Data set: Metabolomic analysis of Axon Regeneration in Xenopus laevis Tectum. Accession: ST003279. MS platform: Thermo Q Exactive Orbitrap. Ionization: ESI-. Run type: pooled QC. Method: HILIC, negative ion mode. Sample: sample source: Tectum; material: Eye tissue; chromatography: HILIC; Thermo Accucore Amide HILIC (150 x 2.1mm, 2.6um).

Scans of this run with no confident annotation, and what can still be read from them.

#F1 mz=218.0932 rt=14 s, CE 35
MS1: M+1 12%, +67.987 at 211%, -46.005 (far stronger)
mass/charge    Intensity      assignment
62.0508        3
65.9241        2
76.9807        2
81.0309        2
91.8757        4
117.8733       3
140.8275       2
156.0558       36             C9H6N3- (loss of C2H6O2)
160.8411       8
172.0872       100            C10H10N3- (loss of CH2O2)
173.0904       5
196.0251       3
210.0246       2
211.8536       3
Result: Tentative composition C11H12N3O2-. Another ion of the same compound would help confirm this. Confidence 0.87.

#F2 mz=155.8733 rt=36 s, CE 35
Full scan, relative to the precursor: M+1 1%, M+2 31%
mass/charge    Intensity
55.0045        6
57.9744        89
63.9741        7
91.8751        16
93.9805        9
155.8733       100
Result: Reads as inorganic or metal-containing ion. Confidence 0.65.

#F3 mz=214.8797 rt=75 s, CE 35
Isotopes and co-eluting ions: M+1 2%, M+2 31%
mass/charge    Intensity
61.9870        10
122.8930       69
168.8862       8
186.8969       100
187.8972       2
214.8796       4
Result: Reads as inorganic or metal-containing ion. Confidence 0.80.

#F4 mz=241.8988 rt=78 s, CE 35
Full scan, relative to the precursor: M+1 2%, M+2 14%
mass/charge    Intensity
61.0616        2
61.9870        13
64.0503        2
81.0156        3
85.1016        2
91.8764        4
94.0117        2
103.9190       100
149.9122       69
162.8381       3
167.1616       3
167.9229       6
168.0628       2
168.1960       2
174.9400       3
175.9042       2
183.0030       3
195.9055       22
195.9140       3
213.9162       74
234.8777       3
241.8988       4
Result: Reads as inorganic or metal-containing ion. Confidence 0.80.

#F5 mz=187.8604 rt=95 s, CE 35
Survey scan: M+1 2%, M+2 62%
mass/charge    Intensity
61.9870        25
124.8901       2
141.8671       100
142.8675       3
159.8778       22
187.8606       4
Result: Reads as inorganic or metal-containing ion. Confidence 0.80.

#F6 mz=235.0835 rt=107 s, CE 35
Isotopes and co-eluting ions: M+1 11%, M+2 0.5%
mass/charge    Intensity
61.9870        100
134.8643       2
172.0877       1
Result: Reads as inorganic or metal-containing ion. Confidence 0.80.

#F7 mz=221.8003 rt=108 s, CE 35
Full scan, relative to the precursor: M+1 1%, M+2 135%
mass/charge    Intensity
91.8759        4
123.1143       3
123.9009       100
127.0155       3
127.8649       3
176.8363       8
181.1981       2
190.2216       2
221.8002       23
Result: Reads as inorganic or metal-containing ion. Confidence 0.65.

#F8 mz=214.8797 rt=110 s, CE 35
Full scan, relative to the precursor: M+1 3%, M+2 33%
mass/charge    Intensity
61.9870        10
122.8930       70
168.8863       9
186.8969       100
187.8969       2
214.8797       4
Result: Reads as inorganic or metal-containing ion. Confidence 0.80.

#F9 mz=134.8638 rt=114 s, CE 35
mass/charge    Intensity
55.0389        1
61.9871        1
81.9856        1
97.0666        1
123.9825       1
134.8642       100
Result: Reads as inorganic or metal-containing ion. Confidence 0.65.

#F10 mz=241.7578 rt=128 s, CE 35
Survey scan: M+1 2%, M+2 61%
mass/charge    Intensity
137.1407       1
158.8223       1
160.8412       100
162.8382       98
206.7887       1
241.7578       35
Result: Reads as inorganic or metal-containing ion. Confidence 0.80.

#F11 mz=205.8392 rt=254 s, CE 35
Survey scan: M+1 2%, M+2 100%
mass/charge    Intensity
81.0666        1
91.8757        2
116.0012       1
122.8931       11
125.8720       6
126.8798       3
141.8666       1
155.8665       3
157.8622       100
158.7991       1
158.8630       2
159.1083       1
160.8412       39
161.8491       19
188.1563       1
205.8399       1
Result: Reads as inorganic or metal-containing ion. Confidence 0.80.

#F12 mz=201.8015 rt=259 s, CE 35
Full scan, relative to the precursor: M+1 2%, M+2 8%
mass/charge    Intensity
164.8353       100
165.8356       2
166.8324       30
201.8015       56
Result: Reads as inorganic or metal-containing ion. Confidence 0.80.

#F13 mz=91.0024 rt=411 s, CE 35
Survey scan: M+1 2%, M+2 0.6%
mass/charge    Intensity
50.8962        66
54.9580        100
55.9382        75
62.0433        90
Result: Reads as inorganic or metal-containing ion. Confidence 0.65.

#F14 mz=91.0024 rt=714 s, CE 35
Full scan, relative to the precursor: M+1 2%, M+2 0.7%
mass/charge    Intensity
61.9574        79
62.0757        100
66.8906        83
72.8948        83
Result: Reads as inorganic or metal-containing ion. Confidence 0.65.

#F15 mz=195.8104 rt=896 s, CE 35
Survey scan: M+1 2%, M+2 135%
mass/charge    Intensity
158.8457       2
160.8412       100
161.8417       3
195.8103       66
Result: Reads as inorganic or metal-containing ion. Confidence 0.80.
